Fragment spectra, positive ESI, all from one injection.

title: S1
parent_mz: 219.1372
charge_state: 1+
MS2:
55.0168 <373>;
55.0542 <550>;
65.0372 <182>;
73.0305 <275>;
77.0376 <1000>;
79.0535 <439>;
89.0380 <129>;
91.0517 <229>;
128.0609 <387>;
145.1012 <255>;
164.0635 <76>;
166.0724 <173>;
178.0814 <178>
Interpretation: Best ion formula, uncertain: C14H19O2+. Confidence 0.70. Retention 127 s.
Peak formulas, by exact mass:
55.0168 C3H3O+ (loss of C11H16O)
55.0542 C4H7+ (loss of C10H12O2)
77.0376 C6H5+ (loss of C8H14O2)
79.0535 C6H7+ (loss of C8H12O2)
89.0380 C7H5+ (loss of C7H14O2)
145.1012 C11H13+ (loss of C3H6O2)

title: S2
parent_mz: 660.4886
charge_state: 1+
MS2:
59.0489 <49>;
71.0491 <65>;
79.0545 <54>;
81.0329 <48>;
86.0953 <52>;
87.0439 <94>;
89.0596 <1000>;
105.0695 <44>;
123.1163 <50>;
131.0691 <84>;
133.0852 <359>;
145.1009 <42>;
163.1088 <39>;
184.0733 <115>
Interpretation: Best ion formula, uncertain: C32H70NO12+. Confidence 0.57. Retention 127 s.
Structure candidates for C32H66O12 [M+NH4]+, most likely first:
CCCCCCCCCCOCCOCCOCCOCCOCCOCCOCCOCCOCCOCCOCCO, p=14%
none of these, p=86%
Peak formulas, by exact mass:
59.0489 C3H7O+
71.0491 C4H7O+
79.0545 C6H7+
81.0329 C5H5O+
87.0439 C4H7O2+
89.0596 C4H9O2+
105.0695 C8H9+
123.1163 C9H15+
133.0852 C6H13O3+
145.1009 C11H13+
184.0733 C9H12O4+•

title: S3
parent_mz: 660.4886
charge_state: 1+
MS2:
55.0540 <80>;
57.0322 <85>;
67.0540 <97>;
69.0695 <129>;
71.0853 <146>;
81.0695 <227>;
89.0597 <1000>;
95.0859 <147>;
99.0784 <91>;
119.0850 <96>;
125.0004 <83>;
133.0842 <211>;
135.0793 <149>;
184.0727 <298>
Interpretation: Best ion formula, uncertain: C32H70NO12+. The call may need more than this one scan. Confidence 0.65. Retention 127 s.
Structure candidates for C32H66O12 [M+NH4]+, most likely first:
CCCCCCCCOCC(C)OCC(C)OCCOCCOCCOCCOCCOCCOCCOCCOCCO (in silico), p=10%
none of these, p=90%
Peak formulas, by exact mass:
55.0540 C4H7+
67.0540 C5H7+
69.0695 C5H9+
71.0853 C5H11+
81.0695 C6H9+
89.0597 C4H9O2+
95.0859 C7H11+
119.0850 C9H11+
184.0727 C9H12O4+•

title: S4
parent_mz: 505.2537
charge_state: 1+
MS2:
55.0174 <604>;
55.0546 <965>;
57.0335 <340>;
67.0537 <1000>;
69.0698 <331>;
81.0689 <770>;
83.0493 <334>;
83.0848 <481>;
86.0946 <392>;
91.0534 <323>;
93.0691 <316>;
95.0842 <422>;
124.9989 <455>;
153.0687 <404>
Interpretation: By mass alone: 93.0691 C7H9+, 91.0534 C7H7+, 83.0848 C6H11+, 83.0493 C5H7O+, 69.0698 C5H9+, 67.0537 C5H7+, 57.0335 C3H5O+, 55.0546 C4H7+, 55.0174 C3H3O+. Often a marker: 91.0534 (benzyl or tropylium); isomers are possible. Retention 128 s.

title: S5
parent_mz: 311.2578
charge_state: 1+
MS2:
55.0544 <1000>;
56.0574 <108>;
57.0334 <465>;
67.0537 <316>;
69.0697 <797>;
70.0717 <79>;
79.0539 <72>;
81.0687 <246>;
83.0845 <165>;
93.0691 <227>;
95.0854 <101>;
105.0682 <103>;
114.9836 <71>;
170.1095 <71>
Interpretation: Ion C19H35O3+, likely [M+H]+ of C19H34O3; structure open. Confidence 0.78. Retention 130 s.
Peak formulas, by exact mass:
55.0544 C4H7+
57.0334 C3H5O+
67.0537 C5H7+
69.0697 C5H9+
79.0539 C6H7+
83.0845 C6H11+
93.0691 C7H9+
95.0854 C7H11+

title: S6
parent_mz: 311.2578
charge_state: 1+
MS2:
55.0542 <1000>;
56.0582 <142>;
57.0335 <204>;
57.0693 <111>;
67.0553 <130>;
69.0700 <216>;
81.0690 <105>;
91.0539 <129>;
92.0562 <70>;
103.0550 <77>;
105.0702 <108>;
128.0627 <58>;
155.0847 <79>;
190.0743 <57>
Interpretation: Ion C19H35O3+, likely [M+H]+ of C19H34O3; structure open. Confidence 0.79. Retention 130 s.
Peak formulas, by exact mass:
55.0542 C4H7+
57.0335 C3H5O+
57.0693 C4H9+
69.0700 C5H9+
81.0690 C6H9+
91.0539 C7H7+
103.0550 C8H7+
105.0702 C8H9+

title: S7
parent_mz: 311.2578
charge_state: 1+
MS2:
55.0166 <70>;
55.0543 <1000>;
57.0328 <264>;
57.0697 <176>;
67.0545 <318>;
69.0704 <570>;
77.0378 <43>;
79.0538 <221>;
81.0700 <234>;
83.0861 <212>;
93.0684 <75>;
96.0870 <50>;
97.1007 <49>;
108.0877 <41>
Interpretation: The ion is C19H35O3+. A better scan would help confirm this. Confidence 0.98. Retention 131 s.
Peak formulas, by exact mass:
55.0543 C4H7+
57.0328 C3H5O+
57.0697 C4H9+
67.0545 C5H7+
69.0704 C5H9+
77.0378 C6H5+
79.0538 C6H7+
81.0700 C6H9+
83.0861 C6H11+
97.1007 C7H13+

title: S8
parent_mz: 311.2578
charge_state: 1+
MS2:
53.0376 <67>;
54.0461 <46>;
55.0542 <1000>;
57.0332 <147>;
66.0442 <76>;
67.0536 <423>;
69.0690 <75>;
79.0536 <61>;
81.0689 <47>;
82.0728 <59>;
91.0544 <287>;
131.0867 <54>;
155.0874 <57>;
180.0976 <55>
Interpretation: Ion C19H35O3+, likely [M+H]+ of C19H34O3; structure open. Confidence 0.79. Retention 131 s.
Peak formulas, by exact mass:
53.0376 C4H5+
55.0542 C4H7+
57.0332 C3H5O+
67.0536 C5H7+
69.0690 C5H9+
79.0536 C6H7+
81.0689 C6H9+
91.0544 C7H7+

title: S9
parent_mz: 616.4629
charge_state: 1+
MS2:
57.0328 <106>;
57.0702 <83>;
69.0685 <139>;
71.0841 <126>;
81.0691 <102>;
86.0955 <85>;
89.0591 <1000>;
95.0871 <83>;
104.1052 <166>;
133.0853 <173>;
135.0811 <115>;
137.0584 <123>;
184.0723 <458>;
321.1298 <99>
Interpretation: By mass alone: 135.0811 C9H11O+, 89.0591 C4H9O2+, 86.0955 C5H12N+, 81.0691 C6H9+, 57.0702 C4H9+, 57.0328 C3H5O+. Often a marker: 89.0591 (polyethylene glycol unit); isomers are possible. Retention 131 s.

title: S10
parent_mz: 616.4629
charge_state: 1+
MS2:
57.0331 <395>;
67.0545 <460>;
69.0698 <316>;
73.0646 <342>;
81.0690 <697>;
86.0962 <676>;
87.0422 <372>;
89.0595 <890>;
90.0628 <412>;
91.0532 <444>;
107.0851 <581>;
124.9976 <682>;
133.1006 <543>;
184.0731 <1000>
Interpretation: By mass alone: 133.1006 C10H13+, 107.0851 C8H11+, 89.0595 C4H9O2+, 86.0962 C5H12N+, 81.0690 C6H9+, 69.0698 C5H9+, 67.0545 C5H7+, 57.0331 C3H5O+. Often a marker: 89.0595 (polyethylene glycol unit); isomers are possible. Retention 131 s.

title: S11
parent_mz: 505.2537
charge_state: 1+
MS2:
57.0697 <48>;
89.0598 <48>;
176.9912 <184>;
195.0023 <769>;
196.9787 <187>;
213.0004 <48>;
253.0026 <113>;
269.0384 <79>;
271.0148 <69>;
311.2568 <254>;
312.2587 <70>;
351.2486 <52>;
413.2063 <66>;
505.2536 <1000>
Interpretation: Probably LPG 16:1, C22H43O9P, as [M+Na]+. Confidence 0.74. Retention 132 s.
Peak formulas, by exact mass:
57.0697 C4H9+
89.0598 C4H9O2+
176.9912 C3H7NaO5P+
195.0023 C3H9NaO6P+
351.2486 C19H36NaO4+ (loss of C3H7O5P)
505.2536 C22H43NaO9P+ precursor

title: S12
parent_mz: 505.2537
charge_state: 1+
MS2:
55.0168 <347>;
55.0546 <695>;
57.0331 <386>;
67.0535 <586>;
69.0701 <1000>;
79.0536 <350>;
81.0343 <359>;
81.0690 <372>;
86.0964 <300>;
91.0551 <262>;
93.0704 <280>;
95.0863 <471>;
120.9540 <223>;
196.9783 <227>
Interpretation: By mass alone: 95.0863 C7H11+, 93.0704 C7H9+, 86.0964 C5H12N+, 81.0690 C6H9+, 81.0343 C5H5O+, 79.0536 C6H7+, 69.0701 C5H9+, 67.0535 C5H7+, 57.0331 C3H5O+, 55.0546 C4H7+. Retention 133 s.

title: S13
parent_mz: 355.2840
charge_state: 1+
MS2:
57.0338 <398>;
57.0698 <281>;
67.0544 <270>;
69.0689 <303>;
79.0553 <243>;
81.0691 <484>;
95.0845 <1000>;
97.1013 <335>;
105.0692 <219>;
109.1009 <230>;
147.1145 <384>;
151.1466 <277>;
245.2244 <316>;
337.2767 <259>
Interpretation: The ion is C21H39O4+. Confidence 0.99. Retention 133 s.
Peak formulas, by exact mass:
57.0338 C3H5O+
57.0698 C4H9+
67.0544 C5H7+
69.0689 C5H9+
81.0691 C6H9+
95.0845 C7H11+
97.1013 C7H13+
105.0692 C8H9+
109.1009 C8H13+

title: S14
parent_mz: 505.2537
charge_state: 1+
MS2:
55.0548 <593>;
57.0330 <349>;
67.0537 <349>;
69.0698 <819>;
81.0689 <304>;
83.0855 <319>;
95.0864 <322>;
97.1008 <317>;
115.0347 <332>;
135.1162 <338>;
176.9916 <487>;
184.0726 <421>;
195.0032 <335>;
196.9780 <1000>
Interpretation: By mass alone: 135.1162 C10H15+, 97.1008 C7H13+, 83.0855 C6H11+, 81.0689 C6H9+, 69.0698 C5H9+, 67.0537 C5H7+, 57.0330 C3H5O+, 55.0548 C4H7+. Retention 134 s.

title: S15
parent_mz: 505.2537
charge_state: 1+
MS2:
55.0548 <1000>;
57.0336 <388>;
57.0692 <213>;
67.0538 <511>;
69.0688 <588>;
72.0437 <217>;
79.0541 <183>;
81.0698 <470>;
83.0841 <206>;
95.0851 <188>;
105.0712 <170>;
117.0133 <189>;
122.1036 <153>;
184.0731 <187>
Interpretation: A weak lead: LPG 16:1, C22H43O9P, [M+Na]+. A better scan would help confirm this. Confidence 0.69. Retention 134 s.
Peak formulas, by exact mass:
55.0548 C4H7+
57.0336 C3H5O+
57.0692 C4H9+
67.0538 C5H7+
79.0541 C6H7+
81.0698 C6H9+
95.0851 C7H11+
184.0731 C9H12O4+•

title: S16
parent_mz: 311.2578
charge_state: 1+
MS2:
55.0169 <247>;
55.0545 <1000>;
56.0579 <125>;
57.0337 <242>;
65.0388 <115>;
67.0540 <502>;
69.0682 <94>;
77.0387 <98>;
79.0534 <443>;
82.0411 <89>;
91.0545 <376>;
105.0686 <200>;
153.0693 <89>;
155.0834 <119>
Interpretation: Ion C19H35O3+, likely [M+H]+ of C19H34O3; structure open. Confidence 0.79. Retention 135 s.
Peak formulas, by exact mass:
55.0169 C3H3O+
55.0545 C4H7+
57.0337 C3H5O+
65.0388 C5H5+
67.0540 C5H7+
77.0387 C6H5+
79.0534 C6H7+
91.0545 C7H7+

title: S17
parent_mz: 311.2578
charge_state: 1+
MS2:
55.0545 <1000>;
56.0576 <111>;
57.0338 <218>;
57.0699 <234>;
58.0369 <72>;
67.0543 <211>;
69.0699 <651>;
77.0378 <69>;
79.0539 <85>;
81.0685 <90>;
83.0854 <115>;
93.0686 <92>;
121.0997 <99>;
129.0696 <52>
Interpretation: Ion C19H35O3+, likely [M+H]+ of C19H34O3; structure open. Confidence 0.80. Retention 136 s.
Peak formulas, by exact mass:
55.0545 C4H7+
57.0338 C3H5O+
57.0699 C4H9+
67.0543 C5H7+
69.0699 C5H9+
77.0378 C6H5+
79.0539 C6H7+
83.0854 C6H11+
129.0696 C10H9+ (loss of C9H26O3)

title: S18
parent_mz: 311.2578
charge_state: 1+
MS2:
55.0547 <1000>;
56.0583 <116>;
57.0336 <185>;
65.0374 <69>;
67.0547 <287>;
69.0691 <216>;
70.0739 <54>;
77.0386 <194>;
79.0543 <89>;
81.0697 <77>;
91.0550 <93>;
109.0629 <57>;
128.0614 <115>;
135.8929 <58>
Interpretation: Ion C19H35O3+, likely [M+H]+ of C19H34O3; structure open. Confidence 0.80. Retention 136 s.
Peak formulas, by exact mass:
55.0547 C4H7+
57.0336 C3H5O+
67.0547 C5H7+
69.0691 C5H9+
77.0386 C6H5+
79.0543 C6H7+
81.0697 C6H9+
91.0550 C7H7+

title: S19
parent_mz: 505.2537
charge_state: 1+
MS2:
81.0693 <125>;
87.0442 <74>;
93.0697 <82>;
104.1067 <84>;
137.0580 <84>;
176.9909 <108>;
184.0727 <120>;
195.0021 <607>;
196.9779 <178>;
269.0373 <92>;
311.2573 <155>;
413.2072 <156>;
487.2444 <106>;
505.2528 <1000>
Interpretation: Probably LPG 16:1, C22H43O9P, as [M+Na]+. Confidence 0.74. Retention 137 s.
Peak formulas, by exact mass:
81.0693 C6H9+
87.0442 C4H7O2+
93.0697 C7H9+
137.0580 C6H10NaO2+
184.0727 C9H12O4+•
195.0021 C3H9NaO6P+
311.2573 C19H35O3+ (loss of C3H8NaO6P)
487.2444 C22H41NaO8P+ (loss of H2O)
505.2528 C22H43NaO9P+ precursor

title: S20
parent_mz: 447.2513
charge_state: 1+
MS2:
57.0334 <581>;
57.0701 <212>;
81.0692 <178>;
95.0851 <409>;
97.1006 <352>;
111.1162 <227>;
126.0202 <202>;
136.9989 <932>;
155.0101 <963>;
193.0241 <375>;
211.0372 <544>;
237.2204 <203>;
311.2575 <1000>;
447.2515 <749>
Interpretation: By mass alone: 111.1162 C8H15+, 97.1006 C7H13+, 95.0851 C7H11+, 81.0692 C6H9+, 57.0701 C4H9+, 57.0334 C3H5O+. Retention 137 s.

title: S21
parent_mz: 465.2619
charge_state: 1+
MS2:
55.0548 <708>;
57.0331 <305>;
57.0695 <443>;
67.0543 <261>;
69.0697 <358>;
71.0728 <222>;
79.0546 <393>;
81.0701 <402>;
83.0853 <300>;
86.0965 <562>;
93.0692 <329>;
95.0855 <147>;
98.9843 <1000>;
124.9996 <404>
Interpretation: By mass alone: 95.0855 C7H11+, 93.0692 C7H9+, 86.0965 C5H12N+, 83.0853 C6H11+, 81.0701 C6H9+, 79.0546 C6H7+, 69.0697 C5H9+, 67.0543 C5H7+, 57.0695 C4H9+, 57.0331 C3H5O+, 55.0548 C4H7+. Often a marker: 86.0965 (leucine or isoleucine immonium); isomers are possible. Retention 139 s.

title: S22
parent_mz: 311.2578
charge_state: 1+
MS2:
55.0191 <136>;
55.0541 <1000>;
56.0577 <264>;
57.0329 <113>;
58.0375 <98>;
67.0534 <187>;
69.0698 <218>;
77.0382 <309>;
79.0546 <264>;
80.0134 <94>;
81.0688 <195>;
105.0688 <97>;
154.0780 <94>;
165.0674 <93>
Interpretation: Ion C19H35O3+, likely [M+H]+ of C19H34O3; structure open. Confidence 0.79. Retention 140 s.
Peak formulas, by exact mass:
55.0541 C4H7+
57.0329 C3H5O+
67.0534 C5H7+
69.0698 C5H9+
77.0382 C6H5+
79.0546 C6H7+
105.0688 C8H9+

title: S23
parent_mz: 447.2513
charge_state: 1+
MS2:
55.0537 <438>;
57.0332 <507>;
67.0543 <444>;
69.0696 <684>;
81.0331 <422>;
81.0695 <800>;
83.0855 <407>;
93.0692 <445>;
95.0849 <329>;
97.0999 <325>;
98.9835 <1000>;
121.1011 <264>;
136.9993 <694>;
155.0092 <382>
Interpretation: By mass alone: 121.1011 C9H13+, 95.0849 C7H11+, 93.0692 C7H9+, 83.0855 C6H11+, 81.0695 C6H9+, 69.0696 C5H9+, 67.0543 C5H7+, 57.0332 C3H5O+, 55.0537 C4H7+. Retention 140 s.

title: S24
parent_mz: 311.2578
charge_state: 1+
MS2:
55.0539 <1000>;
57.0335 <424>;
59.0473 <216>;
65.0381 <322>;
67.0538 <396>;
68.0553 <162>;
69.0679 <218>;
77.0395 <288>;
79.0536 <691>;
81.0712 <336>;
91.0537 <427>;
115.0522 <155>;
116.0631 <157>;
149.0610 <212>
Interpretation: The ion is C19H35O3+. A better scan would help confirm this. Confidence 0.98. Retention 141 s.
Peak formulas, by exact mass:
55.0539 C4H7+
57.0335 C3H5O+
65.0381 C5H5+
67.0538 C5H7+
79.0536 C6H7+
91.0537 C7H7+

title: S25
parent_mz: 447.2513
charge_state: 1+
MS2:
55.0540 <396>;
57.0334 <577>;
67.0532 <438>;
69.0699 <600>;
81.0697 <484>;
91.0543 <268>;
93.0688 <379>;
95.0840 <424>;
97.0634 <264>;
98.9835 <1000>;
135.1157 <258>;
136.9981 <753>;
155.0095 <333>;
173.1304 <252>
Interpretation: By mass alone: 91.0543 C7H7+, 81.0697 C6H9+, 69.0699 C5H9+, 57.0334 C3H5O+, 55.0540 C4H7+. Often a marker: 91.0543 (benzyl or tropylium); isomers are possible. Retention 141 s.

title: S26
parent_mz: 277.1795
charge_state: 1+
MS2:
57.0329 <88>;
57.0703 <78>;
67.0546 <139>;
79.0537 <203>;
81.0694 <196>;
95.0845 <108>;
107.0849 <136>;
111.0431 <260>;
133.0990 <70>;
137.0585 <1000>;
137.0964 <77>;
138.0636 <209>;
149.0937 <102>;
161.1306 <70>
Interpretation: Best ion formula, uncertain: C17H25O3+. Retention 142 s.

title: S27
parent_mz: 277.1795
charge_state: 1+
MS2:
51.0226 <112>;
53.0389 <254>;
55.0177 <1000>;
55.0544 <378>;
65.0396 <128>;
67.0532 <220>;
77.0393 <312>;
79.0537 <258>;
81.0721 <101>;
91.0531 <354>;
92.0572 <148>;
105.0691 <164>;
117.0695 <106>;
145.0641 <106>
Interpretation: Ion C17H25O3+, likely [M+H]+ of C17H24O3; structure open. Confidence 0.74. Retention 142 s.
Peak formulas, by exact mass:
51.0226 C4H3+
53.0389 C4H5+
55.0177 C3H3O+
55.0544 C4H7+
67.0532 C5H7+
77.0393 C6H5+
79.0537 C6H7+ (loss of C11H18O3)
105.0691 C8H9+ (loss of C9H16O3)
117.0695 C9H9+ (loss of C8H16O3)
145.0641 C10H9O+ (loss of C7H16O2)

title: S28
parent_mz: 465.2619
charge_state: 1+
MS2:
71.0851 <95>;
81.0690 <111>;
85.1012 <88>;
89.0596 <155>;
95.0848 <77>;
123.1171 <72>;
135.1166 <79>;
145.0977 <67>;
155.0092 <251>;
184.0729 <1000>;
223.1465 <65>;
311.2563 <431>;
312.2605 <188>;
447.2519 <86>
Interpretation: By mass alone: 135.1166 C10H15+, 123.1171 C9H15+, 95.0848 C7H11+, 89.0596 C4H9O2+, 85.1012 C6H13+, 81.0690 C6H9+, 71.0851 C5H11+. Often a marker: 89.0596 (polyethylene glycol unit); isomers are possible. Formula candidates: C21H41N2O7S+, score 0.09. Retention 143 s.

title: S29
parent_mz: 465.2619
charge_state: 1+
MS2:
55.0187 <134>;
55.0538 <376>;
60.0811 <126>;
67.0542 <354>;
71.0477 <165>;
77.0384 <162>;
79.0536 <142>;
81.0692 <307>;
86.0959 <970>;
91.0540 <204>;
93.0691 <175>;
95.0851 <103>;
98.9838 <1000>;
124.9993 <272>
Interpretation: By mass alone: 95.0851 C7H11+, 93.0691 C7H9+, 91.0540 C7H7+, 86.0959 C5H12N+, 81.0692 C6H9+, 79.0536 C6H7+, 77.0384 C6H5+, 67.0542 C5H7+, 60.0811 C3H10N+, 55.0538 C4H7+, 55.0187 C3H3O+. Often a marker: 91.0540 (benzyl or tropylium), 86.0959 (leucine or isoleucine immonium); isomers are possible. Retention 143 s.

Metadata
Organism or sample type: Tunicata
Mass spectrometer: 6545 Q-TOF LC/MS
Study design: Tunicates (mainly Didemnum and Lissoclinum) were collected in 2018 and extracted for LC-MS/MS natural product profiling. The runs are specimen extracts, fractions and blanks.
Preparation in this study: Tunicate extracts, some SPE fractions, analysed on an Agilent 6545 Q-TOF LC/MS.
Method: Agilent 6545 Q-TOF LC/MS
Material: tunicate
Data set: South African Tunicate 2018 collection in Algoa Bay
